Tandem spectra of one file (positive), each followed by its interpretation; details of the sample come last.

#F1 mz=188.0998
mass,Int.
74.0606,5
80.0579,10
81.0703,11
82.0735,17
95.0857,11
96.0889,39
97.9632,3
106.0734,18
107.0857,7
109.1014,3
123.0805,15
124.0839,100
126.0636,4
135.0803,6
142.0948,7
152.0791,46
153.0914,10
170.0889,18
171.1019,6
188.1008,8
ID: Ion formula C9H15O4+; adduct and structure open. What was isolated is the M+1 isotope of that ion. Elutes at 2.1 min.

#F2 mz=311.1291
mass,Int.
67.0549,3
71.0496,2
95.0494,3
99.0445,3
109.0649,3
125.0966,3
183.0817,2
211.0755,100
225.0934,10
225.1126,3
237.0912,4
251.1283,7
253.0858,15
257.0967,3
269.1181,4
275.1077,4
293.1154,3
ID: Likely formula C19H18O4 ([M+H]+, ion C19H19O4+). Elutes at 2.2 min.
Peaks: 211.0755 C14H11O2+ | 237.0912 C16H13O2+ (C3H6O2 lost) | 253.0858 C16H13O3+ (C3H6O lost)
Structure candidates for C19H18O4 [M+H]+, most likely first: 11% O=C1CCc2ccc(O)c(c2)-c2cc(ccc2O)CCC(=O)C1 (in silico) | 6% O=C1C=CC(O)Cc2ccc(O)c(c2)-c2cc(ccc2O)CC1 | 83% something else

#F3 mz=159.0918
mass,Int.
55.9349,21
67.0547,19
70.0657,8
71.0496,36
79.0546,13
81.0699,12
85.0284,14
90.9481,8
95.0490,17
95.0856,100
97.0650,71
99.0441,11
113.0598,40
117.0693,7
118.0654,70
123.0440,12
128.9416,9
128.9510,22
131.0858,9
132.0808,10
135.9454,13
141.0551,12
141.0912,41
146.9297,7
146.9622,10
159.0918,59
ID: Tentative composition C10H11N2+. Some main peaks are unassigned, so the spectrum may be mixed. Elutes at 2.4 min.

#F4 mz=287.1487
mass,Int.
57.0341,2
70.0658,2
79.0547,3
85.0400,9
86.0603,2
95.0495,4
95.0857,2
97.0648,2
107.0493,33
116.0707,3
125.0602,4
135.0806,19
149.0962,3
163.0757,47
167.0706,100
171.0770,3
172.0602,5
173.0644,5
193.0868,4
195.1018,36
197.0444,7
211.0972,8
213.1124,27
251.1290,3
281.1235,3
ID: Tentatively COc1cc(CCCO)cc(OC)c1OC(CO)CO (C14H22O6, [M+H]+). Likely class: Benzene and substituted derivatives. Elutes at 2.3 min.
Peaks: 95.0495 C6H7O+ | 107.0493 C7H7O+ | 125.0602 C7H9O2+ | 135.0806 C9H11O+ | 167.0706 C9H11O3+ | 193.0868 C11H13O3+ (C3H10O3 lost) | 195.1018 C11H15O3+ (C3H8O3 lost) | 211.0972 C11H15O4+ (C3H8O2 lost) | 213.1124 C11H17O4+ (C3H6O2 lost)
Structure candidates for C14H22O6 [M+H]+, most likely first: 66% COc1cc(CCCO)cc(OC)c1OC(CO)CO | 34% something else

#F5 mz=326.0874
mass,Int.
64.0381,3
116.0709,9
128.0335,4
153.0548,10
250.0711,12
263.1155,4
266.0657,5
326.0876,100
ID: Tentative composition C14H16NO8+. Elutes at 2.2 min.
Peaks: 116.0709 C5H10NO2+ | 128.0335 C5H6NO3+ | 153.0548 C8H9O3+ | 250.0711 C12H12NO5+ (C2H4O3 lost) | 266.0657 C12H12NO6+ (C2H4O2 lost) | 326.0876 C14H16NO8+ (precursor)
Structure candidates for C14H15NO8 [M+H]+, most likely first: 22% Pancratistatin, O=C1NC2C(O)C(O)C(O)C(O)C2c2cc3c(c(O)c21)OCO3 | 78% something else

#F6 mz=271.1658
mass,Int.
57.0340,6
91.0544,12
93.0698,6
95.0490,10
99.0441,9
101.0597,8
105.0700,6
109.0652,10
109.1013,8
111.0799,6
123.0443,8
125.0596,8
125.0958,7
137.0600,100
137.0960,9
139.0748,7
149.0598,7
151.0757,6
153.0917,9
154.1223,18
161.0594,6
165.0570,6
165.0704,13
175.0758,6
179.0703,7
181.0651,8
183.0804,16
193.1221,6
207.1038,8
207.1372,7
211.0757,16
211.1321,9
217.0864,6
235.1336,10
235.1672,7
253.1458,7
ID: Tentative composition C13H23N2O4+. This ion alone may not settle the call. Elutes at 2.4 min.
Peaks: 57.0340 C3H5O+ | 91.0544 C7H7+ | 93.0698 C7H9+ | 95.0490 C6H7O+ | 99.0441 C5H7O2+ | 101.0597 C5H9O2+ | 105.0700 C8H9+ | 109.0652 C7H9O+ | 109.1013 C8H13+ | 111.0799 C7H11O+ | 123.0443 C7H7O2+ | 125.0596 C7H9O2+ | 125.0958 C8H13O+ | 137.0600 C8H9O2+ | 137.0960 C9H13O+ | 139.0748 C8H11O2+ | 149.0598 C9H9O2+ | 151.0757 C9H11O2+ | 153.0917 C9H13O2+ | 154.1223 C9H16NO+ | 161.0594 C10H9O2+ | 175.0758 C11H11O2+ (C2H12N2O2 lost) | 179.0703 C10H11O3+ (C3H12N2O lost) | 193.1221 C12H17O2+ (CH6N2O2 lost)

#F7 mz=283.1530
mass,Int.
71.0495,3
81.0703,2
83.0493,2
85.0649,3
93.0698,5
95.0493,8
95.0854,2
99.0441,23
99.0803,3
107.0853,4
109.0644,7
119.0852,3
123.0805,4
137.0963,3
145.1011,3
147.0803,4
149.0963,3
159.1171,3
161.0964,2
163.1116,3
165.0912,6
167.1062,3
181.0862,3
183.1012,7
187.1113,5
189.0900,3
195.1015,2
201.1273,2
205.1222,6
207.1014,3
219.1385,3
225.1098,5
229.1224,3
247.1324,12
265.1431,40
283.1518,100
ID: Neutral losses: H2O to 265.1431, 2 H2O to 247.1324. Fragments with one fitting formula: 165.0912 C10H13O2+, 163.1116 C11H15O+, 159.1171 C12H15+, 149.0963 C10H13O+, 147.0803 C10H11O+, 145.1011 C11H13+, 137.0963 C9H13O+, 123.0805 C8H11O+, 119.0852 C9H11+, 107.0853 C8H11+, 99.0803 C6H11O+, 99.0441 C5H7O2+, 95.0854 C7H11+, 95.0493 C6H7O+, 93.0698 C7H9+, 85.0649 C5H9O+, 83.0493 C5H7O+, 81.0703 C6H9+, 71.0495 C4H7O+. Elutes at 2.2 min.

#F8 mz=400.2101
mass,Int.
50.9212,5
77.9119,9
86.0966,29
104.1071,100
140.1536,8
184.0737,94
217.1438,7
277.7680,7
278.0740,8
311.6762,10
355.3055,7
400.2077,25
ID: Tentatively the lipid LPC 8:0;O (C16H34NO8P, [M+H]+). Elutes at 2.1 min.
Peaks: 86.0966 C5H12N+ | 104.1071 C5H14NO+ | 184.0737 C5H15NO4P+ | 217.1438 C11H21O4+ | 400.2077 C16H35NO8P+ (precursor)

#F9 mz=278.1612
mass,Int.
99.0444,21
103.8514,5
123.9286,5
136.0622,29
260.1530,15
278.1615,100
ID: Fragments with one fitting formula: 136.0622 C5H6N5+, 99.0444 C5H7O2+. Often a marker: 136.0622 (protonated adenine); isomers are possible. Elutes at 2.2 min.

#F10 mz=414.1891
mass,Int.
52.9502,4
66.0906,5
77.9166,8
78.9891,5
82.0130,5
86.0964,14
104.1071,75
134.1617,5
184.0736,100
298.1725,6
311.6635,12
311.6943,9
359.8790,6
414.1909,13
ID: Tentatively the lipid LPC 8:1;O2 (C16H32NO9P, [M+H]+). Elutes at 2.1 min.
Peaks: 86.0964 C5H12N+ | 104.1071 C5H14NO+ | 184.0736 C5H15NO4P+ | 414.1909 C16H33NO9P+ (precursor)

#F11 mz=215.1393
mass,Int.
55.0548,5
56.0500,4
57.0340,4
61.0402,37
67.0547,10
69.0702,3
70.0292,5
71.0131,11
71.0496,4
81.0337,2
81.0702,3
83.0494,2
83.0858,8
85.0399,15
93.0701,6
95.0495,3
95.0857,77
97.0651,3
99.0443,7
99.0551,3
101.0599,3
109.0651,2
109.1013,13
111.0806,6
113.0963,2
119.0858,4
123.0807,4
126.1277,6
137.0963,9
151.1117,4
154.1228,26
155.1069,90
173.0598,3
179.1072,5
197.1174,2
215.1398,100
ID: Tentatively Dethiobiotin, CC1NC(=O)NC1CCCCCC(=O)O (C10H18N2O3, [M+H]+). Elutes at 2.4 min.
Peaks: 55.0548 C4H7+ | 56.0500 C3H6N+ | 57.0340 C3H5O+ | 67.0547 C5H7+ | 70.0292 C3H4NO+ | 71.0131 C3H3O2+ | 71.0496 C4H7O+ | 83.0858 C6H11+ | 85.0399 C3H5N2O+ | 93.0701 C7H9+ | 95.0857 C7H11+ | 99.0443 C5H7O2+ | 109.1013 C8H13+ | 111.0806 C7H11O+ | 119.0858 C9H11+ (CH8N2O3 lost) | 123.0807 C8H11O+ (C2H8N2O2 lost) | 126.1277 C8H16N+ (C2H3NO3 lost) | 137.0963 C9H13O+ (CH6N2O2 lost) | 154.1228 C9H16NO+ (CH3NO2 lost) | 155.1069 C9H15O2+ (CH4N2O lost) | 215.1398 C10H19N2O3+ (precursor)
Structure candidates for C10H18N2O3 [M+H]+, most likely first: 59% Dethiobiotin, CC1NC(=O)NC1CCCCCC(=O)O | 41% something else

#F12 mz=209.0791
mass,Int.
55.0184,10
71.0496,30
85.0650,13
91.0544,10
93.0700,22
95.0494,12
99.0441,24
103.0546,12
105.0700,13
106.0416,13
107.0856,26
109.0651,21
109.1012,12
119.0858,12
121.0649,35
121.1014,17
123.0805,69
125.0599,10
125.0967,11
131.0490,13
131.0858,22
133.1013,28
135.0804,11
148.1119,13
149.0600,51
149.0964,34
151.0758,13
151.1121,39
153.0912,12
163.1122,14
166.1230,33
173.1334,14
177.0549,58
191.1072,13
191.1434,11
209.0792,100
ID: Tentative composition C9H14NaO4+. This ion alone may not settle the call. Elutes at 2.3 min.
Peaks: 55.0184 C3H3O+ | 71.0496 C4H7O+ | 85.0650 C5H9O+ | 91.0544 C7H7+ | 93.0700 C7H9+ | 95.0494 C6H7O+ | 99.0441 C5H7O2+ | 103.0546 C8H7+ | 105.0700 C8H9+ | 106.0416 C7H6O+• | 107.0856 C8H11+ | 109.0651 C7H9O+ | 121.0649 C8H9O+ (CH5NaO3 lost) | 123.0805 C8H11O+ (CH3NaO3 lost) | 125.0599 C7H9O2+ (C2H5NaO2 lost) | 125.0967 C8H13O+ (CHNaO3 lost) | 131.0490 C9H7O+ (H7NaO3 lost) | 135.0804 C9H11O+ (H3NaO3 lost) | 149.0600 C9H9O2+ (H5NaO2 lost) | 151.0758 C9H11O2+ (H3NaO2 lost) | 209.0792 C9H14NaO4+ (precursor)

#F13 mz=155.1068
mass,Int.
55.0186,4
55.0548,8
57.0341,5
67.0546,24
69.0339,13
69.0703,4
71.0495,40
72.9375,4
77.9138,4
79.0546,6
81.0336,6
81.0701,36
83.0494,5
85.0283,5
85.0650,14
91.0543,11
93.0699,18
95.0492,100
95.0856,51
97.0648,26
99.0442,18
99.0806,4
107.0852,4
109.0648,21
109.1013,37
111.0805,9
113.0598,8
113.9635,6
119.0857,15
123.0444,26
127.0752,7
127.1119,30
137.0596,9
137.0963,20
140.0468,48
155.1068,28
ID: Likely formula C9H14O2 ([M+H]+, ion C9H15O2+). Elutes at 2.3 min.
Peaks: 55.0548 C4H7+ | 57.0341 C3H5O+ (C6H10O lost) | 67.0546 C5H7+ (C4H8O2 lost) | 69.0339 C4H5O+ (C5H10O lost) | 71.0495 C4H7O+ (C5H8O lost) | 79.0546 C6H7+ (C3H8O2 lost) | 81.0336 C5H5O+ (C4H10O lost) | 81.0701 C6H9+ (C3H6O2 lost) | 83.0494 C5H7O+ (C4H8O lost) | 85.0283 C4H5O2+ (C5H10 lost) | 85.0650 C5H9O+ (C4H6O lost) | 91.0543 C7H7+ (C2H8O2 lost) | 93.0699 C7H9+ (C2H6O2 lost) | 95.0492 C6H7O+ (C3H8O lost) | 95.0856 C7H11+ (C2H4O2 lost) | 97.0648 C6H9O+ (C3H6O lost) | 99.0442 C5H7O2+ (C4H8 lost) | 107.0852 C8H11+ (CH4O2 lost) | 109.0648 C7H9O+ (C2H6O lost) | 109.1013 C8H13+ (CH2O2 lost) | 111.0805 C7H11O+ (C2H4O lost) | 113.0598 C6H9O2+ (C3H6 lost) | 119.0857 C9H11+ (2 H2O lost) | 127.0752 C7H11O2+ (C2H4 lost) | 127.1119 C8H15O+ (CO lost) | 137.0963 C9H13O+ (H2O lost) | 155.1068 C9H15O2+ (precursor)

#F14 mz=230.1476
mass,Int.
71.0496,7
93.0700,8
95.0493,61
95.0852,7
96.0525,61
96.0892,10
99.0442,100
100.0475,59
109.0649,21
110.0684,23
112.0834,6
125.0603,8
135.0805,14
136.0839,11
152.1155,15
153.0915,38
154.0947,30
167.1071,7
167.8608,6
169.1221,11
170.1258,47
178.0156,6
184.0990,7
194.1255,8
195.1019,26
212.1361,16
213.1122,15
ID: Likely formula C12H20O4 ([M+H]+, ion C12H21O4+). What was isolated is the M+1 isotope of that ion. Elutes at 2.2 min.

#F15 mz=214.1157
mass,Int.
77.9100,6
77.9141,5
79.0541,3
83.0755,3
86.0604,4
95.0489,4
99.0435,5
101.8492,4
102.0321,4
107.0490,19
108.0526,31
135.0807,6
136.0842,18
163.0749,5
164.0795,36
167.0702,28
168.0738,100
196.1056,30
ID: Ion formula C11H17O4+; adduct and structure open. What was isolated is the M+1 isotope of that ion. Elutes at 2.1 min.

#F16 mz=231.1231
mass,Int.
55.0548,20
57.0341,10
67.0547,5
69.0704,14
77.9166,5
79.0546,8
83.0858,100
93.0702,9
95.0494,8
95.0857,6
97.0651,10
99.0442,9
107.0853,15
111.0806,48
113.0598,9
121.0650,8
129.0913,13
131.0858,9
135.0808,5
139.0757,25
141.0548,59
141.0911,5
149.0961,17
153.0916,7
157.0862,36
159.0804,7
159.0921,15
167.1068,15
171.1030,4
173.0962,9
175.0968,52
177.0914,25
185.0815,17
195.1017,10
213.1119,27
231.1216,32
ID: Likely formula C11H18O5 ([M+H]+, ion C11H19O5+). Elutes at 2.4 min.
Peaks: 55.0548 C4H7+ | 57.0341 C3H5O+ | 67.0547 C5H7+ | 69.0704 C5H9+ | 79.0546 C6H7+ | 83.0858 C6H11+ | 93.0702 C7H9+ | 95.0494 C6H7O+ | 95.0857 C7H11+ | 97.0651 C6H9O+ | 99.0442 C5H7O2+ | 107.0853 C8H11+ | 111.0806 C7H11O+ | 113.0598 C6H9O2+ | 121.0650 C8H9O+ | 129.0913 C7H13O2+ | 131.0858 C10H11+ | 135.0808 C9H11O+ (C2H8O4 lost) | 139.0757 C8H11O2+ (C3H8O3 lost) | 141.0548 C7H9O3+ (C4H10O2 lost) | 141.0911 C8H13O2+ (C3H6O3 lost) | 149.0961 C10H13O+ (CH6O4 lost) | 153.0916 C9H13O2+ (C2H6O3 lost) | 157.0862 C8H13O3+ (C3H6O2 lost) | 159.0804 C11H11O+ (H8O4 lost) | 167.1068 C10H15O2+ (CH2O2 + H2O lost) | 175.0968 C8H15O4+ (C3H4O lost) | 177.0914 C11H13O2+ (3 H2O lost) | 185.0815 C9H13O4+ (C2H6O lost) | 195.1017 C11H15O3+ (2 H2O lost) | 213.1119 C11H17O4+ (H2O lost) | 231.1216 C11H19O5+ (precursor)
Structure candidates for C11H18O5 [M+H]+, most likely first: 25% 8-(oxiran-2-ylmethoxy)-8-oxooctanoic acid, O=C(O)CCCCCCC(=O)OCC1CO1 | 75% something else

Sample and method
Organism: Homo sapiens
Acquired on: Q Exactive
Material: skin swab
Data set: Pharm vs Control Skin study
Repository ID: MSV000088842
